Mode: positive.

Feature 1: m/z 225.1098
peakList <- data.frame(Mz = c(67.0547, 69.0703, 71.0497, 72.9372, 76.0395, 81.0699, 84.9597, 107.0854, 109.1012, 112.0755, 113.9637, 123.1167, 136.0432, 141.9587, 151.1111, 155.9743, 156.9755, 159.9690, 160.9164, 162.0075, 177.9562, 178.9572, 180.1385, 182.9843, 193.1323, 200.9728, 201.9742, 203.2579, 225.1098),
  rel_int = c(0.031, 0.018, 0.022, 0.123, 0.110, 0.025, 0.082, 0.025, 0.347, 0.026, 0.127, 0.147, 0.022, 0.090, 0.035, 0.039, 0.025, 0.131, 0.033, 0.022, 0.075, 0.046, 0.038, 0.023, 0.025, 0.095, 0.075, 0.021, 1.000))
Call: Best ion formula, uncertain: C10H18NaO4+. This spectrum alone may not be enough to confirm it. It comes off at 153 s.

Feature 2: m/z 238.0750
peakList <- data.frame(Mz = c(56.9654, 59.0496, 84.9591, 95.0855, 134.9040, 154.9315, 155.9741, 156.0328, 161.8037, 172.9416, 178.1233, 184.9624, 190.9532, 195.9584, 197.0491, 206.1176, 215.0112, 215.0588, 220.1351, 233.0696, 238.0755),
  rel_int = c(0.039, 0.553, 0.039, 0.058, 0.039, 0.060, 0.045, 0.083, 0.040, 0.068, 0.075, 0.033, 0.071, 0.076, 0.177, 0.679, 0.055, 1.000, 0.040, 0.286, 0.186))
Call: Fragments with one fitting formula: 95.0855 C7H11+, 59.0496 C3H7O+. No formula scored well. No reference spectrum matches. It comes off at 154 s.

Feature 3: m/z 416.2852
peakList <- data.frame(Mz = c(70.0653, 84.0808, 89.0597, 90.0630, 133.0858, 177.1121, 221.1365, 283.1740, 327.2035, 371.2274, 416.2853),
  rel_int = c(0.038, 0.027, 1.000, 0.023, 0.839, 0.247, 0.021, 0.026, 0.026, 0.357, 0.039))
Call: C18H42NO9+; most likely C18H38O9 as [M+NH4]+. No structure assigned. Likely class: Organooxygen compounds. It comes off at 148 s.
Peak assignments: m/z 416.2853 C18H42NO9+ (precursor); m/z 371.2274 C16H35O9+ (C2H7N lost); m/z 177.1121 C8H17O4+; m/z 133.0858 C6H13O3+; m/z 89.0597 C4H9O2+
Candidates for C18H38O9 [M+NH4]+, with the chance of each: 3,6,9,12,15,18,21,24-octaoxahexacosan-1-ol, CCOCCOCCOCCOCCOCCOCCOCCOCCO, p=0.41; not listed, p=0.59

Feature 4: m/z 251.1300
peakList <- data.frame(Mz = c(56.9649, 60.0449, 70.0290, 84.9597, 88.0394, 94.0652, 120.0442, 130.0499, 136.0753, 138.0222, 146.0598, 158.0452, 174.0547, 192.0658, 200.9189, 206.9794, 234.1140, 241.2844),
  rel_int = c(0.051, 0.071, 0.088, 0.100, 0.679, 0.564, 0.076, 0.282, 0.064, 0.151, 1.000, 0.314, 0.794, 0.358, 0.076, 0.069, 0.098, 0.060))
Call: Fragments with one fitting formula: 94.0652 C6H8N+. No formula scored well. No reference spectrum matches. It comes off at 147 s.

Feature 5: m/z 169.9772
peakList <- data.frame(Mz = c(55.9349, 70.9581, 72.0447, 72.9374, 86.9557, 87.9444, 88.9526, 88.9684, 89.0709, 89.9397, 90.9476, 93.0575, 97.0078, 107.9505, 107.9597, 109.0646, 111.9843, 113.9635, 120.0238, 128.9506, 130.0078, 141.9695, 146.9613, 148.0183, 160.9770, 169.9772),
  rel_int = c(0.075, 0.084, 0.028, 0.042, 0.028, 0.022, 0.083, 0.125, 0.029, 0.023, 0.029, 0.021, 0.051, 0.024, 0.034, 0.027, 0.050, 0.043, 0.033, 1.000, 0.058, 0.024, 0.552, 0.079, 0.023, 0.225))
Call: Reads as inorganic or metal-containing ion. It comes off at 149 s.

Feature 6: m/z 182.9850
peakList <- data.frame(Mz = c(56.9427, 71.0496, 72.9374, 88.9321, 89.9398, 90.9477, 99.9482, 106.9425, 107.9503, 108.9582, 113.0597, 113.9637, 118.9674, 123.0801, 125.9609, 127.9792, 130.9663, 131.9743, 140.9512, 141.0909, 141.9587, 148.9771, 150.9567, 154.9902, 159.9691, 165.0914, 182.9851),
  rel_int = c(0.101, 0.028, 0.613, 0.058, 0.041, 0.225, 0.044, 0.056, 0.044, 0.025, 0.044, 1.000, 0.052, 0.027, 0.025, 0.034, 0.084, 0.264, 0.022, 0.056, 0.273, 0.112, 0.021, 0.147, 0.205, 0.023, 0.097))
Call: Reads as inorganic or metal-containing ion. It comes off at 155 s.

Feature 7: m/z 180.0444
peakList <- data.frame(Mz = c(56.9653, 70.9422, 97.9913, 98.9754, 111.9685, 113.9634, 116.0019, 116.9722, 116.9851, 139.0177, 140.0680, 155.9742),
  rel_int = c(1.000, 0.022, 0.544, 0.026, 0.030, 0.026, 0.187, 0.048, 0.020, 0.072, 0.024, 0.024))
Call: Reads as calcium adduct ion (CaC6H10N3O+). It comes off at 147 s.

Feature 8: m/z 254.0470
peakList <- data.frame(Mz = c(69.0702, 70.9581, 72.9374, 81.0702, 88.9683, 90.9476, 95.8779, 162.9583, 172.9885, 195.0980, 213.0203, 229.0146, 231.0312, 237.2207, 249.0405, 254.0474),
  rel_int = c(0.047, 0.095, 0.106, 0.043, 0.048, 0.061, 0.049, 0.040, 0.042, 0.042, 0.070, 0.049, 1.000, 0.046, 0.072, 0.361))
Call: Reads as iron adduct ion (FeC10H16NO3+). It comes off at 153 s.

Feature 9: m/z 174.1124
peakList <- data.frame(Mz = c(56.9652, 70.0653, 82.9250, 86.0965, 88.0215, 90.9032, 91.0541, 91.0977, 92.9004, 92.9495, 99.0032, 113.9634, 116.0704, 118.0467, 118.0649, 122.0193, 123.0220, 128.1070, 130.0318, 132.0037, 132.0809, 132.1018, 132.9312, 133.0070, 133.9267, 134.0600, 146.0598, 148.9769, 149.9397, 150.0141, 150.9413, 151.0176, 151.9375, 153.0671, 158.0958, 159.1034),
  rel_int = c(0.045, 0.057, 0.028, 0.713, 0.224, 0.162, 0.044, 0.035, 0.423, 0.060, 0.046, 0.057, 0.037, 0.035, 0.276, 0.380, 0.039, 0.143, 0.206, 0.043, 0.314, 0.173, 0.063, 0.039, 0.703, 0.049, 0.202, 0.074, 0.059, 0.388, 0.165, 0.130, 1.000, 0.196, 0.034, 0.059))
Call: Composition C8H16NO3+; not identified further. Some main peaks are unassigned, so the spectrum may be mixed. It comes off at 146 s.

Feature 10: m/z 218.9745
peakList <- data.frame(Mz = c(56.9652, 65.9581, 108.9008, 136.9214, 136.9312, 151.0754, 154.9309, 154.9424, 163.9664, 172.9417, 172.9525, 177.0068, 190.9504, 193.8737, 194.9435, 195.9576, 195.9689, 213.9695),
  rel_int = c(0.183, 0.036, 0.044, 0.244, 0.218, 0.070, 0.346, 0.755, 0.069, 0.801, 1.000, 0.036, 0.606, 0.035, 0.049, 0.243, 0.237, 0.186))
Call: Reads as inorganic or metal-containing ion. It comes off at 150 s.

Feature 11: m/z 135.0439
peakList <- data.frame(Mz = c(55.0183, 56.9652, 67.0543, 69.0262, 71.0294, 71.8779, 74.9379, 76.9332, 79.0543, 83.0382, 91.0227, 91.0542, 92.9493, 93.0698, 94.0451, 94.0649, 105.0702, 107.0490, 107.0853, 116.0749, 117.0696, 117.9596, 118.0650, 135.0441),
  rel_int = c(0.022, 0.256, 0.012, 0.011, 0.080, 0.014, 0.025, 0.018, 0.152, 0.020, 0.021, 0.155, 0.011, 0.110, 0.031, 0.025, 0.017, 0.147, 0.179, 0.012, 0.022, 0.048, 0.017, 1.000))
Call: Composition C8H7O2+; not identified further. It comes off at 155 s.

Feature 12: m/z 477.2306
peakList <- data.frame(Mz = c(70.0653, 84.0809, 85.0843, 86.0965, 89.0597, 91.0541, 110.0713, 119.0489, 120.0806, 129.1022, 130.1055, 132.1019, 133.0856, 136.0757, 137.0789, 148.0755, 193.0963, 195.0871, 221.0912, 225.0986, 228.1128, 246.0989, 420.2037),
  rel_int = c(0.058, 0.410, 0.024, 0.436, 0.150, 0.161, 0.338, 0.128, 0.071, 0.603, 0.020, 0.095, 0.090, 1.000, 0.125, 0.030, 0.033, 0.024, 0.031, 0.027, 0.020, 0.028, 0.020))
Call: Fragments with one fitting formula: 136.0757 C8H10NO+, 133.0856 C6H13O3+, 132.1019 C6H14NO2+, 129.1022 C6H13N2O+, 120.0806 C8H10N+, 110.0713 C5H8N3+, 91.0541 C7H7+, 89.0597 C4H9O2+, 86.0965 C5H12N+, 84.0809 C5H10N+, 70.0653 C4H8N+. No formula scored well. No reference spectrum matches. It comes off at 157 s.

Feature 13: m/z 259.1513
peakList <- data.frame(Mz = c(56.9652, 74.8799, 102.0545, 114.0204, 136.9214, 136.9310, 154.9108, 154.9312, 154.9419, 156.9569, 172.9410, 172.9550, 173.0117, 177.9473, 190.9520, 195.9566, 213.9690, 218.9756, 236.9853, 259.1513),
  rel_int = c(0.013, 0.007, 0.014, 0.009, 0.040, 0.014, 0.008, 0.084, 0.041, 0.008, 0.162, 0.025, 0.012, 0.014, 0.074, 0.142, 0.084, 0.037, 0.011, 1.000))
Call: Reads as inorganic or metal-containing ion. It comes off at 152 s.

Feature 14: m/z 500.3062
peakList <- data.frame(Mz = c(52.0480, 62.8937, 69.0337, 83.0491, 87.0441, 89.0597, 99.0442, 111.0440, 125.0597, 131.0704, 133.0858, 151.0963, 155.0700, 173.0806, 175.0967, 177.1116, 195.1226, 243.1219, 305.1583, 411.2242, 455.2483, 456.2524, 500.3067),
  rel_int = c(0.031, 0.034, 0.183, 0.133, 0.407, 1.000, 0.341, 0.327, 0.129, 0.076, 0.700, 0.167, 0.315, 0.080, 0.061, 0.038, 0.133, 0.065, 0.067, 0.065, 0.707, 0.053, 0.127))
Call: Best ion formula, uncertain: C22H46NO11+. It comes off at 155 s.
Peak assignments: m/z 500.3067 C22H46NO11+ (precursor); m/z 455.2483 C20H39O11+ (C2H7N lost); m/z 243.1219 C12H19O5+; m/z 195.1226 C8H19O5+; m/z 175.0967 C8H15O4+; m/z 173.0806 C8H13O4+; m/z 155.0700 C8H11O3+; m/z 151.0963 C6H15O4+; m/z 133.0858 C6H13O3+; m/z 131.0704 C6H11O3+; m/z 125.0597 C7H9O2+; m/z 111.0440 C6H7O2+; m/z 99.0442 C5H7O2+; m/z 89.0597 C4H9O2+; m/z 87.0441 C4H7O2+; m/z 83.0491 C5H7O+; m/z 69.0337 C4H5O+
Candidates for C22H42O11 [M+NH4]+, with the chance of each: CCOCCOCCOCCOC1COC2C(OCCOCCOCCOCCO)COC12 (in silico), p=0.12; not listed, p=0.88

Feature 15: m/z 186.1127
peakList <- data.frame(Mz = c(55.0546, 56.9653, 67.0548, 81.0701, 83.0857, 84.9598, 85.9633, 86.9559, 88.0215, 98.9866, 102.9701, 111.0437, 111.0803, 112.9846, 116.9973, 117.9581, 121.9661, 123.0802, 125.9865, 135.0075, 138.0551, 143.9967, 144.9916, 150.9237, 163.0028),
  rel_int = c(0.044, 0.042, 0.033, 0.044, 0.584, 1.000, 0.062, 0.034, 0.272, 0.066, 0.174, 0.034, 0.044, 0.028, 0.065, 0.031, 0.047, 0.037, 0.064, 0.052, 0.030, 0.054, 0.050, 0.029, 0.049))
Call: Best ion formula, uncertain: C9H16NO3+. Some main peaks are unassigned, so the spectrum may be mixed. It comes off at 151 s.

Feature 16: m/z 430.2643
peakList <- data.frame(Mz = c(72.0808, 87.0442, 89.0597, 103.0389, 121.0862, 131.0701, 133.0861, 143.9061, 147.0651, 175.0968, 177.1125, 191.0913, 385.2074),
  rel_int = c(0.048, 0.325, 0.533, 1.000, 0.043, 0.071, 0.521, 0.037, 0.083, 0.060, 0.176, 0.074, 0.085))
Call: Tentatively CCOC(=O)COCCOCCOCCOCCOCCOCCOCCO (C18H36O10, [M+NH4]+). Likely class: Carboxylic acids and derivatives. It comes off at 150 s.
Peak assignments: m/z 385.2074 C16H33O10+ (C2H7N lost); m/z 191.0913 C8H15O5+; m/z 177.1125 C8H17O4+; m/z 175.0968 C8H15O4+; m/z 147.0651 C6H11O4+; m/z 133.0861 C6H13O3+; m/z 131.0701 C6H11O3+; m/z 121.0862 C5H13O3+; m/z 103.0389 C4H7O3+; m/z 89.0597 C4H9O2+; m/z 87.0442 C4H7O2+
Candidates for C18H36O10 [M+NH4]+, with the chance of each: CCOC(=O)COCCOCCOCCOCCOCCOCCOCCO, p=0.69; COC(=O)CCOCCOCCOCCOCCOCCOCCOCCO, p=0.05; not listed, p=0.26

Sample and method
Source: Mus musculus
Mass spectrometer: Q Exactive
Study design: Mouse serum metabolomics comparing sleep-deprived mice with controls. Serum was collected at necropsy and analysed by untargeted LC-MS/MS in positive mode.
Sample: health: healthy; material: serum; method: C18 reverse phase, positive mode, Q Exactive; strain: C57BL/6N; extract: methanol-water (4:1); treatment: control (no sleep deprivation)
Title: ONR Primary - plasma
Tags: sleep, GNPS, plasma, metabolomics
MassIVE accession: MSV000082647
